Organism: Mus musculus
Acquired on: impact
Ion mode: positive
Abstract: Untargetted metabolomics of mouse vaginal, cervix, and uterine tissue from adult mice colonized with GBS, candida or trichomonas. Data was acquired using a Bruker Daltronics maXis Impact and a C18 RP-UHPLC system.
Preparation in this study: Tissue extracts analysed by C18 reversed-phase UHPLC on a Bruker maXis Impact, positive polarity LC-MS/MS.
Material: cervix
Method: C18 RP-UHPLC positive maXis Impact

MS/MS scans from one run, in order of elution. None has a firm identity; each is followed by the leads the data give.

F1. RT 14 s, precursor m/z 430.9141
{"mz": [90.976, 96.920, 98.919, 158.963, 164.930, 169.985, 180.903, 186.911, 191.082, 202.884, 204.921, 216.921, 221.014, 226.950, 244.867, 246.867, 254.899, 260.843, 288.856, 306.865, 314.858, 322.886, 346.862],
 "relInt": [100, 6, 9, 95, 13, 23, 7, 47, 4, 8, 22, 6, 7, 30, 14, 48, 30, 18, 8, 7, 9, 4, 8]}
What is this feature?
Likely inorganic or metal-containing ion.

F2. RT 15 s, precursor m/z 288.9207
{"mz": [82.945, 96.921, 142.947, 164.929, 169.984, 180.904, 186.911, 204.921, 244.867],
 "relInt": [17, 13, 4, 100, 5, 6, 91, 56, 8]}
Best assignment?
Likely inorganic or metal-containing ion.

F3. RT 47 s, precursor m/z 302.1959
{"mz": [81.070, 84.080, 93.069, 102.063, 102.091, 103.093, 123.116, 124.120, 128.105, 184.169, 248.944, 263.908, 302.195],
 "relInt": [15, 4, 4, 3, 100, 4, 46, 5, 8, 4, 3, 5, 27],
 "assignment": ["C6H9+", "", "", "", "C5H12NO+", "", "C9H15+", "", "", "C11H22NO+", "", "", "C15H28NO5+ (precursor)"]}
Which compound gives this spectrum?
[M+H]+ of C15H27NO5; best candidate, uncertain: CC1(C)CC(OC(=O)CCC(=O)O)CC(C)(C)N1CCO.
Chance of each structure for C15H27NO5 [M+H]+: 66% CC1(C)CC(OC(=O)CCC(=O)O)CC(C)(C)N1CCO; 5% CC1(C)CC(O)CC(C)(C)N1CCOC(=O)CCC(=O)O; 4% CCON1C(C)(C)CC(OC(=O)CCC(=O)O)CC1(C)C; 3% CC(O)N1C(C)(C)CC(OC(=O)CCC(=O)O)CC1(C)C; 22% not listed

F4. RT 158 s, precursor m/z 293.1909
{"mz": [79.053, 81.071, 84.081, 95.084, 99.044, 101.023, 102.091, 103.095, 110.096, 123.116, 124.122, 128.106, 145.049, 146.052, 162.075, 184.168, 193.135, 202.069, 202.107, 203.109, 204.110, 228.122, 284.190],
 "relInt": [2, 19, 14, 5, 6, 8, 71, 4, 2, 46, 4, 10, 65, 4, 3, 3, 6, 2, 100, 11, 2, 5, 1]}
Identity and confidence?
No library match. Formula: undetermined. Low-mass fragments fit 123.116 C9H15+, 102.091 C5H12NO+, 84.081 C5H10N+.

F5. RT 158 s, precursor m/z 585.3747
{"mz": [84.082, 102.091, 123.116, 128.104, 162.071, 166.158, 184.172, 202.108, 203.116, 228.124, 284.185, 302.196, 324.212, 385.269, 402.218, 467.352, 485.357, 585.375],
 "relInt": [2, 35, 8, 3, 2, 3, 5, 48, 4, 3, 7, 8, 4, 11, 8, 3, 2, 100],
 "assignment": ["", "C5H12NO+", "C9H15+", "", "", "C11H20N+", "", "", "", "", "C15H26NO4+", "C15H28NO5+", "", "C20H37N2O5+", "", "", "C26H49N2O6+", "C30H53N2O9+ (precursor)"]}
Which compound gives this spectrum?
C30H53N2O9+; most likely C30H52N2O9 as [M+H]+. No structure assigned.

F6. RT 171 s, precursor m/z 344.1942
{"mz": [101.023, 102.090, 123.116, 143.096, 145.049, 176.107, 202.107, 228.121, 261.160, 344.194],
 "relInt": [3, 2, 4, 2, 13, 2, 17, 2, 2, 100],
 "assignment": ["C4H5O3+", "", "C9H15+", "", "C7H8NNaO+•", "C11H14NO+", "C10H15N2NaO+•", "", "C15H21N2O2+ (C2H6NNaO lost)", "C17H27N3NaO3+ (precursor)"]}
Identity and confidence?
Tentative composition C17H27N3NaO3+. Another ion of the same compound would help confirm this.

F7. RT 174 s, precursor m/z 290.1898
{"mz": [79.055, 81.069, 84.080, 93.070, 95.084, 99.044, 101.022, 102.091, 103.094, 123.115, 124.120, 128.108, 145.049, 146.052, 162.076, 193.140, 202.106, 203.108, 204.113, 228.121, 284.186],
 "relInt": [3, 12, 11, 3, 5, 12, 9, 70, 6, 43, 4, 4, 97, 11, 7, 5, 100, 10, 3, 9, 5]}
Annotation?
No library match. Formula: undetermined. Low-mass fragments fit 102.091 C5H12NO+, 84.080 C5H10N+, 81.069 C6H9+.

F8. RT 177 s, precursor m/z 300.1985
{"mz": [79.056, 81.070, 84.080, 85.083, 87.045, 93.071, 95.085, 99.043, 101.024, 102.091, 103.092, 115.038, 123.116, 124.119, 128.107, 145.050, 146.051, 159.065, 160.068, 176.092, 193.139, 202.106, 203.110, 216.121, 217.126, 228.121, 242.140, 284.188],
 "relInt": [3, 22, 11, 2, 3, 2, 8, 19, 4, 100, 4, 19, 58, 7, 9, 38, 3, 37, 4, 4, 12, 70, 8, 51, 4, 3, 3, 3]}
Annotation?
Probably not a sample metabolite as such: magnesium adduct ion, MgC12H31NO4Na+.

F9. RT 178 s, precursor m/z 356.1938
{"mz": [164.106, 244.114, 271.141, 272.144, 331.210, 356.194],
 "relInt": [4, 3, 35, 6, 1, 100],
 "assignment": ["C10H14NO+", "", "C14H20N2NaO2+ (C4H7NO lost)", "", "", "C18H27N3NaO3+ (precursor)"]}
Identity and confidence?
C18H27N3NaO3+; most likely C18H27N3O3 as [M+Na]+. No structure assigned. Another ion of the same compound would help confirm this.

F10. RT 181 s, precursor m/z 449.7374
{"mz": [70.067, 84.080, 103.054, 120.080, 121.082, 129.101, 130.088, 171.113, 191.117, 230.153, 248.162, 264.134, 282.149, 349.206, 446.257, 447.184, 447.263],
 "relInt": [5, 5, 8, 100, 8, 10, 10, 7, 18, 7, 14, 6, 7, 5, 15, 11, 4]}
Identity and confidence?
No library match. Formula: undetermined. Low-mass fragments fit 120.080 C8H10N+, 103.054 C8H7+, 84.080 C5H10N+. Possible markers: 120.080 (phenylalanine immonium).

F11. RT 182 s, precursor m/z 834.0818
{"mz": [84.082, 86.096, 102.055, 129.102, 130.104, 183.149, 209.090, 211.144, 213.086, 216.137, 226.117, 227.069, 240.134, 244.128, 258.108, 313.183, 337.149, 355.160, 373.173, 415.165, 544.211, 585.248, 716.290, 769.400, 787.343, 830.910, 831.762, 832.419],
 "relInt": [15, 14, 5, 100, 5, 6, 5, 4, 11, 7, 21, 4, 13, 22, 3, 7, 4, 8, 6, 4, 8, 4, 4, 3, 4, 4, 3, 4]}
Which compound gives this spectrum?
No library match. Formula: undetermined. Low-mass fragments fit 102.055 C4H8NO2+, 86.096 C5H12N+.

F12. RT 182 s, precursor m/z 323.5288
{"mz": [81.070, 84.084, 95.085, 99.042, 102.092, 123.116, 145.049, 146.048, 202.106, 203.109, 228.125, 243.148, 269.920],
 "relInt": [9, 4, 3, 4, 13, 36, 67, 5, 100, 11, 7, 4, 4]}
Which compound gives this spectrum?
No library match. Formula: undetermined. Low-mass fragments fit 123.116 C9H15+, 81.070 C6H9+.

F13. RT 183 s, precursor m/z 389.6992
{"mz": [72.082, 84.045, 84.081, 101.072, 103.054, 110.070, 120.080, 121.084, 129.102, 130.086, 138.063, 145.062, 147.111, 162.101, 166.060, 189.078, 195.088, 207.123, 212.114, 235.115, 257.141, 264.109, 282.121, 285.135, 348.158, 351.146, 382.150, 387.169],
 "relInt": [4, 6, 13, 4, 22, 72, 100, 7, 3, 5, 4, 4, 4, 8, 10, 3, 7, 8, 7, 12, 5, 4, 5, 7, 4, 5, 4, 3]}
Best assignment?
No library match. Formula: undetermined. Low-mass fragments fit 130.086 C6H12NO2+, 120.080 C8H10N+, 110.070 C5H8N3+, 103.054 C8H7+, 84.081 C5H10N+, 84.045 C4H6NO+. Possible markers: 120.080 (phenylalanine immonium), 110.070 (histidine immonium).

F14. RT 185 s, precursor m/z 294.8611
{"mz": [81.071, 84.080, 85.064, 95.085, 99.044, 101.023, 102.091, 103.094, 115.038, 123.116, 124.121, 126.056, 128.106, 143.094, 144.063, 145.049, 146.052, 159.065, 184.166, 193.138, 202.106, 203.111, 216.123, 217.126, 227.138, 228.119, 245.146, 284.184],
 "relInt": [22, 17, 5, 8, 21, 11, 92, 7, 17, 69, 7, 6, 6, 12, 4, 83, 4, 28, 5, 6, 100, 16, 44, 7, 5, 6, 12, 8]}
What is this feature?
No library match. Formula: undetermined. Low-mass fragments fit 84.080 C5H10N+. Possible markers: 84.080 (lysine or pipecolate immonium).

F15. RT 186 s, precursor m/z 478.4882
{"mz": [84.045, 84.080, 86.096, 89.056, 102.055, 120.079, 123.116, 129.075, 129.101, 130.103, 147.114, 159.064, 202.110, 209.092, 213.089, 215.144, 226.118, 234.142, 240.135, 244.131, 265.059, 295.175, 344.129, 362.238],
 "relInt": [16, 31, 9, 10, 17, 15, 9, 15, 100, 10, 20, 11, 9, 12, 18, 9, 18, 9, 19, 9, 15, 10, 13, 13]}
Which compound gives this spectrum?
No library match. Formula: undetermined. Low-mass fragments fit 123.116 C9H15+, 102.055 C4H8NO2+, 86.096 C5H12N+, 84.080 C5H10N+, 84.045 C4H6NO+. Possible markers: 84.080 (lysine or pipecolate immonium), 84.045 (glutamate or glutamine fragment).

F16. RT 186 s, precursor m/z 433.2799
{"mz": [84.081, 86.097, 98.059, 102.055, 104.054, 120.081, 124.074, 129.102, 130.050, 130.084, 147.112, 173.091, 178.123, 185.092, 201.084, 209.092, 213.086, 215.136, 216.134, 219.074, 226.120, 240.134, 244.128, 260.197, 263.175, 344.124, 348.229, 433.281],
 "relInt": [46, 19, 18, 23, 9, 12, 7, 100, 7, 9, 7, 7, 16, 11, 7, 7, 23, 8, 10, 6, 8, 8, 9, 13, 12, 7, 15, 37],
 "assignment": ["C5H10N+", "C5H12N+", "C5H8NO+", "C4H8NO2+", "", "C8H10N+", "C7H10NO+", "C6H13N2O+", "C5H8NO3+", "", "C6H15N2O2+", "C7H13N2O3+", "", "C8H13N2O3+", "", "C10H13N2O3+", "C9H13N2O4+", "", "C9H18N3O3+", "", "", "C11H18N3O3+", "C10H18N3O4+", "", "C15H23N2O2+", "", "", "C23H37N4O4+ (precursor)"]}
Annotation?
[M+H]+ of C23H36N4O4; best candidate, uncertain: O=C1CCCN1CCC(CC(CCN1CCCC1=O)N1CCCC1=O)N1CCCC1=O. This scan alone may not settle the call.
Chance of each structure for C23H36N4O4 [M+H]+: 62% O=C1CCCN1CCC(CC(CCN1CCCC1=O)N1CCCC1=O)N1CCCC1=O; 38% not listed

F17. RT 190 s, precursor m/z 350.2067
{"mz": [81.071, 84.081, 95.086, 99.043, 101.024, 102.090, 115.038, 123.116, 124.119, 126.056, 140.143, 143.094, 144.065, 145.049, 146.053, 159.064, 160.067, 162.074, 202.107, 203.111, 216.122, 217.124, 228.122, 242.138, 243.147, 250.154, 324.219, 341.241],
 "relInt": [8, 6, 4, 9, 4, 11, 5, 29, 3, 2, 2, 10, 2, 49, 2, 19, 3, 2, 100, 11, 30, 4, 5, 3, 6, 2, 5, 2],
 "assignment": ["", "C5H10N+", "", "C5H7O2+", "", "C5H12NO+", "", "C9H15+", "", "", "", "", "", "C6H9O4+", "", "C7H11O4+", "", "", "C9H16NO4+", "", "C10H18NO4+", "", "C11H18NO4+", "", "C15H19N2O+", "", "", ""]}
What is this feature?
C18H28N3O4+; most likely C18H27N3O4 as [M+H]+. No structure assigned. This scan alone may not settle the call.
Chance of each structure for C18H27N3O4 [M+H]+: 6% Leu-Ala-Phe, CC(C)CC(N)C(=O)NC(C)C(=O)NC(Cc1ccccc1)C(=O)O; 6% Phe-Ala-Ile, CCC(C)C(NC(=O)C(C)NC(=O)C(N)Cc1ccccc1)C(=O)O; 4% Phe-Ile-Ala, CCC(C)C(NC(=O)C(N)Cc1ccccc1)C(=O)NC(C)C(=O)O; 4% Ala-Phe-Leu, CC(C)CC(NC(=O)C(Cc1ccccc1)NC(=O)C(C)N)C(=O)O; 4% Phe-Leu-Ala, CC(C)CC(NC(=O)C(N)Cc1ccccc1)C(=O)NC(C)C(=O)O; 76% not listed

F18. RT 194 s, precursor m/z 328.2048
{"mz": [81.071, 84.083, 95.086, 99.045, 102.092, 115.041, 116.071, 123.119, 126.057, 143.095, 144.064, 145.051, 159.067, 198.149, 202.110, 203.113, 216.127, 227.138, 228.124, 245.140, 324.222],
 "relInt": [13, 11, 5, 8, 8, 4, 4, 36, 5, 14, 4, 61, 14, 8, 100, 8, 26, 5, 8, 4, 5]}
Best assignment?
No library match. Formula: undetermined. Low-mass fragments fit 102.092 C5H12NO+, 99.045 C5H7O2+, 95.086 C7H11+.

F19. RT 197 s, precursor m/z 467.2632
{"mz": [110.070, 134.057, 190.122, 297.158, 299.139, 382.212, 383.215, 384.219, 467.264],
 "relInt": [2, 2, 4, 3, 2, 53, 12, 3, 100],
 "assignment": ["", "", "C12H16NO+", "", "C17H19N2O3+", "C22H28N3O3+ (C2H8NNaO lost)", "", "", "C24H36N4NaO4+ (precursor)"]}
Which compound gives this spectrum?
Tentative composition C24H36N4NaO4+.
Chance of each structure for C24H36N4O4 [M+Na]+: 7% CCCNC(=O)N(C)CC1Oc2ncc(C3=CCCC3)cc2C(=O)N(C(C)CO)CC1C; 4% CC(C)NC(=O)N1CCC(CC(=O)O)C(CCN2CC3CC(C2)c2cccc(=O)n2C3)C1; 89% not listed
